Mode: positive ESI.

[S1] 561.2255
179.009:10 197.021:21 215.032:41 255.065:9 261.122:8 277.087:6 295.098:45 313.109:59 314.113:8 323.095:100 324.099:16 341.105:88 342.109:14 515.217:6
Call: Candidate ion formulas, none certain: C31H33N2O8+ 0.14. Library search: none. RT 4.6 min.

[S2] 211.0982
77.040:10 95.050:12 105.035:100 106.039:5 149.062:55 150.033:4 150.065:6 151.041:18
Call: Likely 2-(2-Hydroxyethoxy)ethyl benzoate, O=C(OCCOCCO)c1ccccc1 (C11H14O4, [M+H]+). Likely class: Benzene and substituted derivatives. RT 0.9 min.
Structure candidates for C11H14O4 [M+H]+, most likely first: 2-(2-Hydroxyethoxy)ethyl benzoate, O=C(OCCOCCO)c1ccccc1: 0.73 | other: 0.27
Peak formulas, by exact mass: 77.040: C6H5+ phenyl | 95.050: C6H7O+ | 105.035: C7H5O+ benzoyl | 149.062: C9H9O2+

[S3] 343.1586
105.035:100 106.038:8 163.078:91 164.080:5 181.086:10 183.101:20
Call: Tentatively Di(propylene glycol) dibenzoate, CC(COCC(C)OC(=O)c1ccccc1)OC(=O)c1ccccc1 (C20H22O5, [M+H]+). This scan alone may not settle the call. RT 1.2 min.
Structure candidates for C20H22O5 [M+H]+, most likely first: Di(propylene glycol) dibenzoate, CC(COCC(C)OC(=O)c1ccccc1)OC(=O)c1ccccc1: 0.55 | 3-(3-benzoyloxypropoxy)propyl benzoate, O=C(OCCCOCCCOC(=O)c1ccccc1)c1ccccc1: 0.16 | 2-(2-benzoyloxypropoxy)propyl benzoate, CC(COC(=O)c1ccccc1)OCC(C)OC(=O)c1ccccc1: 0.10 | 3-(2-benzoyloxypropoxy)propyl benzoate, CC(COCCCOC(=O)c1ccccc1)OC(=O)c1ccccc1: 0.08 | other: 0.11
Peak formulas, by exact mass: 105.035: C7H5O+ | 181.086: C10H13O3+ | 183.101: C10H15O3+

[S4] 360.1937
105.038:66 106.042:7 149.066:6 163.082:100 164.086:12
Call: [M+H]+ of C19H25N3O4; a weak lead is Phe-Pro-Pro, NC(Cc1ccccc1)C(=O)N1CCCC1C(=O)N1CCCC1C(=O)O or something close to it. This scan alone may not settle the call. RT 2.9 min.
Structure candidates for C19H25N3O4 [M+H]+, most likely first: Phe-Pro-Pro, NC(Cc1ccccc1)C(=O)N1CCCC1C(=O)N1CCCC1C(=O)O: 0.66 | other: 0.34

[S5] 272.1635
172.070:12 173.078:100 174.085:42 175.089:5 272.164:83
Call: Tentative composition C15H23NNaO2+. This ion alone may not settle the call. Much of the strong signal is not assigned to this ion. RT 3.6 min.

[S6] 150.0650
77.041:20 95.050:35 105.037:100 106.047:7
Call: Tentative composition C7H8N3O+. This scan alone may not settle the call. Much of the strong signal is not assigned to this ion. RT 1.1 min.

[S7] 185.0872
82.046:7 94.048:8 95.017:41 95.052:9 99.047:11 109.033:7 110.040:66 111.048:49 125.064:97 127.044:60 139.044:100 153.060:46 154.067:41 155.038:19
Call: Precursor loses CH4O to 153.060, C2H6O to 139.044. Formula: undetermined. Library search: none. RT 2.5 min.

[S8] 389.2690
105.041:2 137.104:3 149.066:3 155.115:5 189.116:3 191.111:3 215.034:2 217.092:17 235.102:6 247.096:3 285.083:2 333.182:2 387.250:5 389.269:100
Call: The ion is C24H37O4+. This scan alone may not settle the call. RT 4.2 min.

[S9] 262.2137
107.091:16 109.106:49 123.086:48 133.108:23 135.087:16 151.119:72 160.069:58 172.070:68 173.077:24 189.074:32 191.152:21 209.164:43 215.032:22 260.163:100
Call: Formula: undetermined. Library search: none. RT 3.4 min.

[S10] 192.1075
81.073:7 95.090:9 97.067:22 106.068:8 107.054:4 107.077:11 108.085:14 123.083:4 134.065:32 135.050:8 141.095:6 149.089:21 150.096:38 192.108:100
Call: Precursor loses C2H2O to 150.096. Formula: undetermined. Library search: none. RT 2.5 min.

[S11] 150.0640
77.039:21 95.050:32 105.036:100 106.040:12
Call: Tentative composition C9H9O2+. What was isolated is the M+1 isotope of that ion. RT 0.6 min.

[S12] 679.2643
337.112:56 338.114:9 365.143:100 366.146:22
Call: Candidate ion formulas, none certain: C33H43O15+ 0.33. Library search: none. RT 1.8 min.

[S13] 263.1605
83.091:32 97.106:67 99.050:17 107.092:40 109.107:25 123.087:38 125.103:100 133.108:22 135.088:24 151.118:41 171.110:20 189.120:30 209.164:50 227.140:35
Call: Precursor loses 2 H2O to 227.140. Formula: undetermined. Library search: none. RT 3.4 min.

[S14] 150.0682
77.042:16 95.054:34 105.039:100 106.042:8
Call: Tentative composition C7H8N3O+. This scan alone may not settle the call. Much of the strong signal is not assigned to this ion. RT 2.4 min.

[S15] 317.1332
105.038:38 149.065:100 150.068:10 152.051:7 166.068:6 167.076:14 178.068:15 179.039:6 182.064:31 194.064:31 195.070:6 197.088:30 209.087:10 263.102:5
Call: Candidate ion formulas, none certain: C17H21N2O2S+ 0.21. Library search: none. RT 2.5 min.

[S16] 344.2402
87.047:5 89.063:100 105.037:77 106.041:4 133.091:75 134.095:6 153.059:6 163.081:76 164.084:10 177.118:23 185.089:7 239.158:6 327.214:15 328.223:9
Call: Tentative composition C18H34NO5+. This spectrum alone may not be enough to confirm it. Much of the strong signal is not assigned to this ion. RT 2.6 min.

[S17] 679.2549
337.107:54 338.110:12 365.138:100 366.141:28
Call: Candidate ion formulas, none certain: C40H39O10+ 0.16. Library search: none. RT 0.8 min.

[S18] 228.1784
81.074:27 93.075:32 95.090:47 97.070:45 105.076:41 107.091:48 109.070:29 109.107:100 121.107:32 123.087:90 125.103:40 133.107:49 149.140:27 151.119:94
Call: Fragments with one fitting formula: 149.140 C5H17N4O+. Formula: undetermined. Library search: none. RT 3.4 min.

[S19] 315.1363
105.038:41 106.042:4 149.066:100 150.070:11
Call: Tentative composition C16H24ClO4+. This ion alone may not settle the call. Much of the strong signal is not assigned to this ion. RT 3.2 min.

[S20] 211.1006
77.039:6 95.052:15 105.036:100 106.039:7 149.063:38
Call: Candidate ion formulas, none certain: C8H19O4S+ 0.19. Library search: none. RT 1.7 min.

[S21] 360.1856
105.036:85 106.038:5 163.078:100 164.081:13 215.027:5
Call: Tentative composition C20H26NO5+. This scan alone may not settle the call. Much of the strong signal is not assigned to this ion. RT 1.2 min.

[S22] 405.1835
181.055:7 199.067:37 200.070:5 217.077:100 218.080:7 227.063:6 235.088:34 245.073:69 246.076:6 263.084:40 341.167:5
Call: Candidate ion formulas, none certain: C21H29N2O4S+ 0.14. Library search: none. RT 1.0 min.

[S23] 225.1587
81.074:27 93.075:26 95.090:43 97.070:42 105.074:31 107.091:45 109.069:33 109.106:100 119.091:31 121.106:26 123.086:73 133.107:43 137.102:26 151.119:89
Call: Formula: undetermined. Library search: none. RT 3.3 min.

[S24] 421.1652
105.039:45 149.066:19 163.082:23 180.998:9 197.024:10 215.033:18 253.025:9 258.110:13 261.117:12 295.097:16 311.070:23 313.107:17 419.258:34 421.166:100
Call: Tentative composition C23H26NaO6+. This ion alone may not settle the call. RT 4.5 min.

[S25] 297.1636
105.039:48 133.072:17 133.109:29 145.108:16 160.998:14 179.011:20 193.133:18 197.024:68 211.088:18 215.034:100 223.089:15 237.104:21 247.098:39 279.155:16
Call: Tentative composition C18H21N2O2+. This scan alone may not settle the call. Much of the strong signal is not assigned to this ion. RT 3.8 min.

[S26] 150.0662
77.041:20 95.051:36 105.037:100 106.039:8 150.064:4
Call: Likely formula C7H7N3O ([M+H]+, ion C7H8N3O+). Much of the strong signal is not assigned to this ion. RT 1.7 min.

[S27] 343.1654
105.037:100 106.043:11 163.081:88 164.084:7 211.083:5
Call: Tentative composition C19H23N2O4+. This ion alone may not settle the call. Much of the strong signal is not assigned to this ion. RT 2.8 min.

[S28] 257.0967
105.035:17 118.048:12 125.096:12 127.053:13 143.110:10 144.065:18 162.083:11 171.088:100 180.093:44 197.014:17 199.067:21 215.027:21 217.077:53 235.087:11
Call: Reads as metal adduct ion. RT 1.0 min.

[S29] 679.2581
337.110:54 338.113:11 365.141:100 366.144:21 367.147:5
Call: Candidate ion formulas, none certain: C33H43O15+ 0.35; C31H44NaO15+ 0.11. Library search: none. RT 1.3 min.

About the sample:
Source: Homo sapiens
Acquired on: maXis
Preparation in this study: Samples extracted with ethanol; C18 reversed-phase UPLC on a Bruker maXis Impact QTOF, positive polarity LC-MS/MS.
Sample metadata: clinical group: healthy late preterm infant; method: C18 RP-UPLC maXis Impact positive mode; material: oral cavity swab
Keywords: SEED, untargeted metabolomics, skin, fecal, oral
